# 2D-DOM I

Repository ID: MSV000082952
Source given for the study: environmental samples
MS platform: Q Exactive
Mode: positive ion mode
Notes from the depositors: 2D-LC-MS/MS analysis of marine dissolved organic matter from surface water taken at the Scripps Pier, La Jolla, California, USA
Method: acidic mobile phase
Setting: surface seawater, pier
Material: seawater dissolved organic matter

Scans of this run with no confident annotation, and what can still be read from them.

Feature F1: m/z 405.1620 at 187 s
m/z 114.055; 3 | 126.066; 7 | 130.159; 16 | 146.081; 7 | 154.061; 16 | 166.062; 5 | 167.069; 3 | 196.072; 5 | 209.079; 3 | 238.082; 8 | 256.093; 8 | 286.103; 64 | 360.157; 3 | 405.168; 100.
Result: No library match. Candidate ion formulas, none certain: C15H25N4O9+ 0.15. By mass alone: 154.061 C6H8N3O2+, 146.081 C6H12NO3+, 130.159 C8H20N+, 126.066 C5H8N3O+.

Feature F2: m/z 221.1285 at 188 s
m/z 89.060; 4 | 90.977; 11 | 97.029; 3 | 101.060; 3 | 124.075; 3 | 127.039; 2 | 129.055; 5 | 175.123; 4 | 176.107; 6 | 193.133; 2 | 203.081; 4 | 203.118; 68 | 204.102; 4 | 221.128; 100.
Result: Likely formula C12H16N2O2 ([M+H]+, ion C12H17N2O2+). This scan alone may not settle the call.
Fragment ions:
- 221.128 C12H17N2O2+ (precursor)
- 204.102 C12H14NO2+
- 203.118 C12H15N2O+
- 176.107 C11H14NO+
- 175.123 C11H15N2+
- 124.075 C7H10NO+
- 101.060 C5H9O2+

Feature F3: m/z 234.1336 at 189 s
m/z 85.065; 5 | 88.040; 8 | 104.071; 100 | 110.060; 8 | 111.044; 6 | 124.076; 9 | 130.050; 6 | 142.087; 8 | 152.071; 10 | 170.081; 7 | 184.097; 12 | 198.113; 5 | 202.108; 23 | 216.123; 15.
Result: [M+H]+ of C10H19NO5; best candidate, uncertain: Methyl pantothenate, COC(=O)CCNC(=O)C(O)C(C)(C)CO.
Fragment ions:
- 216.123 C10H18NO4+
- 202.108 C9H16NO4+
- 198.113 C10H16NO3+
- 184.097 C9H14NO3+
- 170.081 C8H12NO3+
- 152.071 C8H10NO2+
- 142.087 C7H12NO2+
- 130.050 C5H8NO3+
- 124.076 C7H10NO+
- 111.044 C6H7O2+
- 110.060 C6H8NO+
- 104.071 C4H10NO2+
- 88.040 C3H6NO2+
- 85.065 C5H9O+
Chance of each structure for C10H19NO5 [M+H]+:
- Methyl pantothenate, COC(=O)CCNC(=O)C(O)C(C)(C)CO 61%
- not listed 39%

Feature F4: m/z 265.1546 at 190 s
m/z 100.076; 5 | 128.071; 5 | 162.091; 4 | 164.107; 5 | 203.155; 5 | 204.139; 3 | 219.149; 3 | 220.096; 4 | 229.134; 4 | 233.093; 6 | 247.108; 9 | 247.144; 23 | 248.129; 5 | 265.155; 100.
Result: Ion formula probably C14H21N2O3+.
Fragment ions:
- 265.155 C14H21N2O3+ (precursor)
- 248.129 C14H18NO3+
- 247.144 C14H19N2O2+
- 229.134 C14H17N2O+
- 220.096 C12H14NO3+
- 219.149 C13H19N2O+
- 204.139 C13H18NO+
- 203.155 C13H19N2+
- 164.107 C10H14NO+
- 162.091 C10H12NO+
- 128.071 C6H10NO2+
- 100.076 C5H10NO+

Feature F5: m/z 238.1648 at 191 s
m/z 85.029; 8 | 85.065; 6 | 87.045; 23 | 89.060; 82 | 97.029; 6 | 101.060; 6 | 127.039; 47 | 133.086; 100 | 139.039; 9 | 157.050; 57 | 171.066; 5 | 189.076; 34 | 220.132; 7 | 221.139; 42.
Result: [M+NH4]+ of C10H20O5; best candidate, uncertain: 15-Crown-5, C1COCCOCCOCCOCCO1.
Fragment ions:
- 221.139 C10H21O5+
- 133.086 C6H13O3+
- 127.039 C6H7O3+
- 101.060 C5H9O2+
- 97.029 C5H5O2+
- 89.060 C4H9O2+
- 87.045 C4H7O2+
- 85.065 C5H9O+
- 85.029 C4H5O2+
Chance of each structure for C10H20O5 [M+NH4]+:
- 15-Crown-5, C1COCCOCCOCCOCCO1 64%
- not listed 36%

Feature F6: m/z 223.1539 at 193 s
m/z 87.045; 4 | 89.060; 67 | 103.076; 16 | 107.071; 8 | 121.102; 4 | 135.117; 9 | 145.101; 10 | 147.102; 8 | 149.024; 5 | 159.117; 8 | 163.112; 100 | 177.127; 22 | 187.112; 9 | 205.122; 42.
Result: Likely formula C10H22O5 ([M+H]+, ion C10H23O5+).

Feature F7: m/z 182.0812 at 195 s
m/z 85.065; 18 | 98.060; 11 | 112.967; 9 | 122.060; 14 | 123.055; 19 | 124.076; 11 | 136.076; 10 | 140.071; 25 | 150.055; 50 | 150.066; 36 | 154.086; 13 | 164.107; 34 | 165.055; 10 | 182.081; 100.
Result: Likely formula C9H11NO3 ([M+H]+, ion C9H12NO3+).
Fragment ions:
- 182.081 C9H12NO3+ (precursor)
- 165.055 C9H9O3+
- 154.086 C8H12NO2+
- 150.055 C8H8NO2+
- 140.071 C7H10NO2+
- 136.076 C8H10NO+
- 124.076 C7H10NO+
- 122.060 C7H8NO+
- 98.060 C5H8NO+
- 85.065 C5H9O+

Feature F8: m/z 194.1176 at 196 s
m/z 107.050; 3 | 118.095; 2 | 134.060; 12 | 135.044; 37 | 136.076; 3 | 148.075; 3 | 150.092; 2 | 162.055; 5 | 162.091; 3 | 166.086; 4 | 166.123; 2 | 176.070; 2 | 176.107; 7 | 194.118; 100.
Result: The ion is C11H16NO2+. This scan alone may not settle the call.
Fragment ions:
- 194.118 C11H16NO2+ (precursor)
- 176.107 C11H14NO+
- 166.123 C10H16NO+
- 166.086 C9H12NO2+
- 162.091 C10H12NO+
- 150.092 C9H12NO+
- 148.075 C9H10NO+
- 136.076 C8H10NO+
- 135.044 C8H7O2+
- 134.060 C8H8NO+
- 107.050 C7H7O+

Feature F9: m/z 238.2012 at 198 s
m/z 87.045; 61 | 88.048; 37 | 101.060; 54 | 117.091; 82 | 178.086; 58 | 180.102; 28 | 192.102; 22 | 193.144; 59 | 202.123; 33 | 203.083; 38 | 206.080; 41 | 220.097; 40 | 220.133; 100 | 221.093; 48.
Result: Ion formula probably C11H28NO4+. The call may need more than this one scan.

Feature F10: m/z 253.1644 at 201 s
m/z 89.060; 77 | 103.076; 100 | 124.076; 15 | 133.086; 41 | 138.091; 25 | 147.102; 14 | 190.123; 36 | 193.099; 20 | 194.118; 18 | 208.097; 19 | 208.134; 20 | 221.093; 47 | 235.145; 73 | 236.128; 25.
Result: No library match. Formula: undetermined. By mass alone: 147.102 C7H15O3+, 133.086 C6H13O3+, 124.076 C7H10NO+, 103.076 C5H11O2+, 89.060 C4H9O2+.

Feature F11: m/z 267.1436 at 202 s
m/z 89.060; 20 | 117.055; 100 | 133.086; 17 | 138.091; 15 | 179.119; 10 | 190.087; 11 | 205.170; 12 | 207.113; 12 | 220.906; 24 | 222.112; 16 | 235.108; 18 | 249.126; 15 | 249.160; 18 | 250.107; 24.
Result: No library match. Formula: undetermined. By mass alone: 138.091 C8H12NO+, 133.086 C6H13O3+, 117.055 C5H9O3+, 89.060 C4H9O2+.

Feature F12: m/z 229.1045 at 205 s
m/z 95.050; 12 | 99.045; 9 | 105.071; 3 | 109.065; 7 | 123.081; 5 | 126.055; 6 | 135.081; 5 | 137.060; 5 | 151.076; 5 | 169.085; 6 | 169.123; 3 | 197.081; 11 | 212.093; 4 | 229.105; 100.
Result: Ion formula probably C9H18NaO5+. Another ion of the same compound would help confirm this.
Fragment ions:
- 229.105 C9H18NaO5+ (precursor)
- 151.076 C9H11O2+
- 137.060 C8H9O2+
- 135.081 C9H11O+
- 123.081 C8H11O+
- 109.065 C7H9O+
- 105.071 C8H9+
- 99.045 C5H7O2+
- 95.050 C6H7O+

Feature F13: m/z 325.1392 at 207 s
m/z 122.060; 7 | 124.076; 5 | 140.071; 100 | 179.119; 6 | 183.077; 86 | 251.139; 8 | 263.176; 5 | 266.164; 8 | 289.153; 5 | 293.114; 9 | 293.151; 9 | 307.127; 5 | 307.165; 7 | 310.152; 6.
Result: The ion is C15H21N2O6+. This scan alone may not settle the call.
Fragment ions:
- 293.114 C14H17N2O5+
- 251.139 C13H19N2O3+
- 183.077 C8H11N2O3+
- 179.119 C10H15N2O+
- 140.071 C7H10NO2+
- 124.076 C7H10NO+
- 122.060 C7H8NO+

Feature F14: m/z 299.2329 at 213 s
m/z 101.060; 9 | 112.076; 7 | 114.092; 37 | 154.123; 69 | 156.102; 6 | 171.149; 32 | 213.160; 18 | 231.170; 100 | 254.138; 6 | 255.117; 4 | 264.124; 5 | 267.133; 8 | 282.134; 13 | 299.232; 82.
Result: Likely formula C16H30N2O3 ([M+H]+, ion C16H31N2O3+).
Fragment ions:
- 299.232 C16H31N2O3+ (precursor)
- 231.170 C11H23N2O3+
- 213.160 C11H21N2O2+
- 171.149 C9H19N2O+
- 156.102 C8H14NO2+
- 154.123 C9H16NO+
- 114.092 C6H12NO+
- 112.076 C6H10NO+
- 101.060 C5H9O2+

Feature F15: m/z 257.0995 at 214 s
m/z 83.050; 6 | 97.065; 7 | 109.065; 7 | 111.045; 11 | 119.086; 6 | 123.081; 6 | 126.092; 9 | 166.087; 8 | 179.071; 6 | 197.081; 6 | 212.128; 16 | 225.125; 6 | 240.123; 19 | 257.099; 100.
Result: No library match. Formula: undetermined. By mass alone: 166.087 C9H12NO2+, 126.092 C7H12NO+, 119.086 C9H11+, 97.065 C6H9O+, 83.050 C5H7O+.

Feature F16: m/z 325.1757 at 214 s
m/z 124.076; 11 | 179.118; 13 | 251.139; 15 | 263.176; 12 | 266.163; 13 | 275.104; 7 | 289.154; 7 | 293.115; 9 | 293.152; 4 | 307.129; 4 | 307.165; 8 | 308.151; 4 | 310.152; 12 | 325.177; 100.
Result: Ion formula probably C16H25N2O5+. This scan alone may not settle the call.
Fragment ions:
- 325.177 C16H25N2O5+ (precursor)
- 310.152 C15H22N2O5+•
- 308.151 C16H22NO5+
- 307.165 C16H23N2O4+
- 289.154 C16H21N2O3+
- 266.163 C14H22N2O3+•
- 263.176 C15H23N2O2+
- 251.139 C13H19N2O3+
- 179.118 C10H15N2O+
- 124.076 C7H10NO+

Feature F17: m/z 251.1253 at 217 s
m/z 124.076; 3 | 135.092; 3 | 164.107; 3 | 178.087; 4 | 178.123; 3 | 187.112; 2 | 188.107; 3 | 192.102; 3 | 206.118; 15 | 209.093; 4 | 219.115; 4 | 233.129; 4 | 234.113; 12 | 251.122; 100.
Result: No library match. Formula: undetermined. By mass alone: 135.092 C8H11N2+.

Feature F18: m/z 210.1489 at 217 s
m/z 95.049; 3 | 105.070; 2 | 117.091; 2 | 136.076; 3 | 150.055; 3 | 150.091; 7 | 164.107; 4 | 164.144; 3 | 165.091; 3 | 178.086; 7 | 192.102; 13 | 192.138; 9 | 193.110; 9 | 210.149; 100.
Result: The ion is C12H20NO2+.
Fragment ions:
- 210.149 C12H20NO2+ (precursor)
- 192.138 C12H18NO+
- 165.091 C10H13O2+
- 164.144 C11H18N+
- 164.107 C10H14NO+
- 150.091 C9H12NO+
- 136.076 C8H10NO+
- 117.091 C6H13O2+
- 105.070 C8H9+
- 95.049 C6H7O+

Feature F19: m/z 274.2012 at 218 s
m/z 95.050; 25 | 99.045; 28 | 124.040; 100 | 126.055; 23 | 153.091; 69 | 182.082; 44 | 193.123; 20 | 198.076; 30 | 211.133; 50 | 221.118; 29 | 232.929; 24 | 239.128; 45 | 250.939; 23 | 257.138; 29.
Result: Ion formula probably C14H28NO4+.

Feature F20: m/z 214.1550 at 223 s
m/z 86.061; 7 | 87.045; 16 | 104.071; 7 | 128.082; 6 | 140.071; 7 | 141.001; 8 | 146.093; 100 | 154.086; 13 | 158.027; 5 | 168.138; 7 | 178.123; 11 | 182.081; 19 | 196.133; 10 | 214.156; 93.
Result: Ion formula probably C10H20N3O2+. The call may need more than this one scan.
Fragment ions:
- 214.156 C10H20N3O2+ (precursor)
- 154.086 C8H12NO2+
- 146.093 C5H12N3O2+
- 140.071 C7H10NO2+
- 128.082 C5H10N3O+
- 104.071 C4H10NO2+
- 87.045 C4H7O2+
- 86.061 C4H8NO+
Chance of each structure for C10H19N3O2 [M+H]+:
- CC(C)=CCNC(N)=NCCCC(=O)O 15%
- N-(3-carboxypropyl)-N-(3-methyl-2-butenyl) guanidine, CC(C)=CCN(CCCC(=O)O)C(=N)N 7%
- CC(C)=CCOC(=O)CCCN=C(N)N (in silico) 4%
- not listed 74%

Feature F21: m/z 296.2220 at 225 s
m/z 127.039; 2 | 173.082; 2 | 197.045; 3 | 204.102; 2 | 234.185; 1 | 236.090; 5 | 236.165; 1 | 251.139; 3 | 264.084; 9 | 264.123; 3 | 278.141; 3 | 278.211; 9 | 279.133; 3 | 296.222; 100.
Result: The ion is C17H30NO3+.

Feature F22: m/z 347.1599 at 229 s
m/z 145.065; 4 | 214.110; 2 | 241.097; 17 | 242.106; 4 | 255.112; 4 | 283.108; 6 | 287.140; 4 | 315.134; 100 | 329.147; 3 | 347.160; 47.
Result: Tentatively COc1cc(-c2nc3c(n2O)C(=O)CC(C)(C)C3)cc(OC)c1OC or a related isomer (C18H22N2O5, [M+H]+).
Fragment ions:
- 347.160 C18H23N2O5+ (precursor)
- 315.134 C17H19N2O4+
- 287.140 C16H19N2O3+
- 283.108 C16H15N2O3+
- 241.097 C14H13N2O2+

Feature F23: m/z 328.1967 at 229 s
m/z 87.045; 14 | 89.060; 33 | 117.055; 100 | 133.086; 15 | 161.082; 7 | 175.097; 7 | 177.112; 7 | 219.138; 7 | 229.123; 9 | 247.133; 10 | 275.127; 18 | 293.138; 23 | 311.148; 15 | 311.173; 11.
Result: Tentatively COC(=O)COCCOCCOCCOCCOCCO or a related isomer (C13H26O8, [M+NH4]+).
Fragment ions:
- 177.112 C8H17O4+
- 175.097 C8H15O4+
- 161.082 C7H13O4+
- 133.086 C6H13O3+
- 117.055 C5H9O3+
- 89.060 C4H9O2+
- 87.045 C4H7O2+
Chance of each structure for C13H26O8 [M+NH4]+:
- COC(=O)COCCOCCOCCOCCOCCO 23%
- not listed 77%

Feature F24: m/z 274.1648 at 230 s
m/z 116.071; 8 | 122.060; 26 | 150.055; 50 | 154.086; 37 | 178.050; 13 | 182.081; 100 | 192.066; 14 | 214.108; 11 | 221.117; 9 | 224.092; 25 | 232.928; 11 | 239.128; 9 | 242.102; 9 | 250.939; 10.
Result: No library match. Formula: undetermined. By mass alone: 154.086 C8H12NO2+, 116.071 C5H10NO2+.

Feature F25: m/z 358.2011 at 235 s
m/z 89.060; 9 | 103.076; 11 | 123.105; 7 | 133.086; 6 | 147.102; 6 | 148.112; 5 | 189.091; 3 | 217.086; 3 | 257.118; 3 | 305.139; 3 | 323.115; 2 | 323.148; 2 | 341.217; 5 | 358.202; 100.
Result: Ion formula probably C21H28NO4+.
Fragment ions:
- 358.202 C21H28NO4+ (precursor)
- 257.118 C16H17O3+
- 217.086 C13H13O3+
- 189.091 C12H13O2+
- 148.112 C10H14N+
- 147.102 C7H15O3+
- 103.076 C5H11O2+

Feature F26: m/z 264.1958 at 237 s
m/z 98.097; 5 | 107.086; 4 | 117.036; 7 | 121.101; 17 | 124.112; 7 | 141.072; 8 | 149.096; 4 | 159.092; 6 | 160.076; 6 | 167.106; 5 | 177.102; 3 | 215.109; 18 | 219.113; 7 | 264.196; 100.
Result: Likely formula C16H25NO2 ([M+H]+, ion C16H26NO2+).

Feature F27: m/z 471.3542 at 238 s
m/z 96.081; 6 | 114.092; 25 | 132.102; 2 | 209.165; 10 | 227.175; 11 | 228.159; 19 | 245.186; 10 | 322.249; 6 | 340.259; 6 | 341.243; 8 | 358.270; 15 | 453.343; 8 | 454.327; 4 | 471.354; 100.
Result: [M+H]+ of C24H46N4O5, probably NCCCCCC(=O)NCCCCCC(=O)NCCCCCC(=O)NCCCCCC(=O)O.
Fragment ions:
- 471.354 C24H47N4O5+ (precursor)
- 454.327 C24H44N3O5+
- 453.343 C24H45N4O4+
- 358.270 C18H36N3O4+ (piece *NCCCCCC(=O)NCCCCCC(=O)NCCCCCC(=O)O)
- 341.243 C18H33N2O4+ (piece *CCCCCC(=O)NCCCCCC(=O)NCCCCCC(=O)O)
- 340.259 C18H34N3O3+ (piece *C(=O)CCCCCNC(=O)CCCCCNC(=O)CCCCCN)
- 322.249 C18H32N3O2+
- 245.186 C12H25N2O3+ (piece *NCCCCCC(=O)NCCCCCC(=O)O)
- 228.159 C12H22NO3+ (piece *CCCCCC(=O)NCCCCCC(=O)O)
- 227.175 C12H23N2O2+ (piece *C(=O)CCCCCNC(=O)CCCCCN)
- 209.165 C12H21N2O+
- 132.102 C6H14NO2+ (piece *NCCCCCC(=O)O)
- 114.092 C6H12NO+ (piece *C(=O)CCCCCN)
- 96.081 C6H10N+
Chance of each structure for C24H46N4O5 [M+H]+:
- NCCCCCC(=O)NCCCCCC(=O)NCCCCCC(=O)NCCCCCC(=O)O 77%
- not listed 23%

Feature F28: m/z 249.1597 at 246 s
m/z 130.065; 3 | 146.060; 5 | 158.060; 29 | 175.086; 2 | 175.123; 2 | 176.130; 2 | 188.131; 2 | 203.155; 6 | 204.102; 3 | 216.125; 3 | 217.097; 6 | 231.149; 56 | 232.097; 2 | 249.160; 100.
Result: Ion formula probably C14H21N2O2+.
Fragment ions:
- 249.160 C14H21N2O2+ (precursor)
- 231.149 C14H19N2O+
- 204.102 C12H14NO2+
- 203.155 C13H19N2+
- 146.060 C9H8NO+
- 130.065 C9H8N+

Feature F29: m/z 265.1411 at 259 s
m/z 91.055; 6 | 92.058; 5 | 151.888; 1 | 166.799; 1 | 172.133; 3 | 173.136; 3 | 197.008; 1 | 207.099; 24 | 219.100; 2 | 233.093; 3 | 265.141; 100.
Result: Ion formula probably C13H22NaO4+.
Fragment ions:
- 265.141 C13H22NaO4+ (precursor)
- 219.100 C11H16NaO3+
- 207.099 C10H16NaO3+
- 91.055 C7H7+
